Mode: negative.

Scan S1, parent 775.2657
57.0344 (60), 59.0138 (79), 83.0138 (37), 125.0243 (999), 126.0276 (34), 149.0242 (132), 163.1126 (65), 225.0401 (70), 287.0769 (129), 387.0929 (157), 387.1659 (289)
Tentative composition C34H47O20-. Estimated probability 0.87. Energy setting: 27.5.
Peak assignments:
- 387.1659: C18H27O9-
- 387.0929: C16H19O11-
- 287.0769: C12H15O8-
- 225.0401: C10H9O6-
- 163.1126: C11H15O-
- 149.0242: C8H5O3-
- 125.0243: C6H5O3-
- 59.0138: C2H3O2-
- 57.0344: C3H5O-

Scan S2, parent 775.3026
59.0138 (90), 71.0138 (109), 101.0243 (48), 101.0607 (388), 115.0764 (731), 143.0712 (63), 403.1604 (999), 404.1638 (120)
By mass alone: 71.0138 C3H3O2-, 59.0138 C2H3O2-. Energy setting: 27.5.

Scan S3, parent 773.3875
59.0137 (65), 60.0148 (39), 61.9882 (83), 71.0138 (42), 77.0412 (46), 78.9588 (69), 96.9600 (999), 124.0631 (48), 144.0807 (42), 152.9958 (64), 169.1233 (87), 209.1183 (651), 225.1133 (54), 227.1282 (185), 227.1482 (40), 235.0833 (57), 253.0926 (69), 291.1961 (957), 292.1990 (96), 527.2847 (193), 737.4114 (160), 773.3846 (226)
Mass differences fit HCl to 737.4114. By mass alone: 59.0137 C2H3O2-. Energy setting: 27.5.

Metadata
Organism listed for the study: Salix chienii
Instrument: Q Exactive
Dataset: Reference metabolome of Salix chienii, several tissues, redundant spectra removed
